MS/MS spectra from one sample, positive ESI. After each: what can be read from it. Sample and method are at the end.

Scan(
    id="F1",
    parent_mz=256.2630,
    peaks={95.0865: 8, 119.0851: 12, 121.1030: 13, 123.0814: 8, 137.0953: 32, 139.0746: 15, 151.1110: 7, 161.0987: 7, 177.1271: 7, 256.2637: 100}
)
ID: Formula: undetermined. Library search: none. RT 6.1 min.

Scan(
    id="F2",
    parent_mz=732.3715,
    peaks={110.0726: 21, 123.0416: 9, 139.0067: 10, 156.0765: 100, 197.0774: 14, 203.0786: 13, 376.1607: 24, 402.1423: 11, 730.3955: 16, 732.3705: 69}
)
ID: Tentative composition C40H55NNaO10+. Another ion of the same compound would help confirm this. RT 5.8 min.

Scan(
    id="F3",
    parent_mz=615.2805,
    peaks={123.0426: 4, 137.0561: 5, 195.0993: (5, "C9H16NaO3+"), 209.0756: (5, "C6H13N2O6+"), 269.1362: 4, 351.2062: 11, 452.2155: 24, 453.2220: 8, 587.2855: (16, "C31H40N4NaO6+"), 615.2806: (100, "C32H40N4NaO7+ (precursor)")}
)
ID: Tentative composition C32H40N4NaO7+. Another ion of the same compound would help confirm this. RT 6.1 min.

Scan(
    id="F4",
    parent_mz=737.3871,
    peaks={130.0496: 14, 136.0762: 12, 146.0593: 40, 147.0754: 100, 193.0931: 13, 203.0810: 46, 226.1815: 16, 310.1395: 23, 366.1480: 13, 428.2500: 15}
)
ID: Fragments with one fitting formula: 147.0754 C5H11N2O3+, 136.0762 C8H10NO+, 130.0496 C5H8NO3+. Formula: undetermined. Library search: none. RT 6.2 min.

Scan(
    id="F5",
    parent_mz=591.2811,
    peaks={118.0648: (15, "C8H8N+"), 146.0597: (100, "C9H8NO+"), 180.1381: (36, "C11H18NO+"), 203.0809: (52, "C11H11N2O2+"), 208.1328: (23, "C12H18NO2+"), 236.1075: (24, "C16H14NO+"), 265.0848: (18, "C17H13O3+"), 282.1122: (31, "C17H16NO3+"), 293.1280: (15, "C18H17N2O2+"), 327.1346: (16, "C18H19N2O4+")}
)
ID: Tentative composition C32H39N4O7+. RT 5.8 min.

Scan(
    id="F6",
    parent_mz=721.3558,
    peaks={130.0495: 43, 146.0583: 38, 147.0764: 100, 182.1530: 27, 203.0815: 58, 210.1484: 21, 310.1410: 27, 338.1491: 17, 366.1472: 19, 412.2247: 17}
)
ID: Fragments with one fitting formula: 147.0764 C5H11N2O3+, 130.0495 C5H8NO3+. Formula: undetermined. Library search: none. RT 5.8 min.

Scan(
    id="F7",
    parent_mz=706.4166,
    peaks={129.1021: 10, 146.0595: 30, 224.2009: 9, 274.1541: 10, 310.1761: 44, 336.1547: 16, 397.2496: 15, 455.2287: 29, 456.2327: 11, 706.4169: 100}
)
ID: Fragments with one fitting formula: 129.1021 C6H13N2O+. Formula: undetermined. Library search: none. RT 6.0 min.

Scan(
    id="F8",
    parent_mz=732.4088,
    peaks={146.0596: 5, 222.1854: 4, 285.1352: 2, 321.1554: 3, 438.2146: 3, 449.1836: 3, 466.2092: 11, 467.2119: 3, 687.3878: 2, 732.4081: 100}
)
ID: Mass differences fit CH3NO to 687.3878. Formula: undetermined. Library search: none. RT 5.8 min.

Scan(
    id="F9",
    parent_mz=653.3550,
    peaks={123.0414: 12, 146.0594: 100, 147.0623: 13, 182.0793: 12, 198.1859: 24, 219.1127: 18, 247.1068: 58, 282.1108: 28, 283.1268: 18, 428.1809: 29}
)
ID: Formula: undetermined. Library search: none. RT 6.1 min.

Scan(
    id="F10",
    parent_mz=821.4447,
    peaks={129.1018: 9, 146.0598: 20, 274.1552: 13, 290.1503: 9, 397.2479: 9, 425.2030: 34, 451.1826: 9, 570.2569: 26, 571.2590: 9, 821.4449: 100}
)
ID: Fragments with one fitting formula: 129.1018 C6H13N2O+. Formula: undetermined. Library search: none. RT 5.9 min.

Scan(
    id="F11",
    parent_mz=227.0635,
    peaks={80.0496: (3, "C5H6N+"), 92.0494: (7, "C6H6N+"), 93.0564: (5, "C6H7N+•"), 109.0106: (4, "C6H5S+"), 118.0522: 3, 124.0210: (36, "C6H6NS+"), 149.0162: (11, "C7H5N2S+"), 150.0233: 7, 194.0831: (6, "C13H10N2+•"), 227.0635: (100, "C13H11N2S+ (precursor)")}
)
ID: [M+H]+ of C13H10N2S; best candidate, uncertain: N-phenyl-1,3-benzothiazol-2-amine, c1ccc(Nc2nc3ccccc3s2)cc1. RT 6.2 min.
Structure candidates for C13H10N2S [M+H]+, most likely first: N-phenyl-1,3-benzothiazol-2-amine, c1ccc(Nc2nc3ccccc3s2)cc1: 56%; none of these: 44%

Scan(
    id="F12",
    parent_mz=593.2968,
    peaks={118.0649: (13, "C8H8N+"), 146.0598: (100, "C9H8NO+"), 182.1535: (43, "C11H20NO+"), 203.0809: (62, "C11H11N2O2+"), 210.1481: (25, "C12H20NO2+"), 236.1065: (19, "C16H14NO+"), 265.0854: (20, "C17H13O3+"), 282.1131: (36, "C17H16NO3+"), 293.1279: (16, "C18H17N2O2+"), 327.1333: (18, "C18H19N2O4+")}
)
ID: Tentative composition C32H41N4O7+. RT 6.1 min.

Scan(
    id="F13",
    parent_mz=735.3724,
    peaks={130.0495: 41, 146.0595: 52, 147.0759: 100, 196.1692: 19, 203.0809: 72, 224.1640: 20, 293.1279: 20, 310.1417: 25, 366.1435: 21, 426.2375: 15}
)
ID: Fragments with one fitting formula: 147.0759 C5H11N2O3+, 130.0495 C5H8NO3+. Formula: undetermined. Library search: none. RT 5.9 min.

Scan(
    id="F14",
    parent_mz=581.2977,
    peaks={120.0802: (12, "C8H10N+"), 123.0407: 13, 146.0592: (100, "C9H8NO+"), 147.0643: 13, 170.1537: (15, "C10H20NO+"), 203.0798: 38, 236.1080: 15, 265.0863: (19, "C17H13O3+"), 282.1155: 21, 293.1278: (14, "C18H17N2O2+")}
)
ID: Tentative composition C31H41N4O7+. RT 5.9 min.

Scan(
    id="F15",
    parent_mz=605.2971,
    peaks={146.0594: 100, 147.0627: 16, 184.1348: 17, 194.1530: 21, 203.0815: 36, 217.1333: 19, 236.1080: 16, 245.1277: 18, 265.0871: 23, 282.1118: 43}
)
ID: Formula: undetermined. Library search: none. RT 6.0 min.

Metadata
Source given for the study: food metagenome
Instrument: maXis
Extract: ethanol
Method: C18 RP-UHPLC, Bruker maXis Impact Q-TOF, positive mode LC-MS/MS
Material: food and beverage
Data set: Global Foodomics dataset 3500
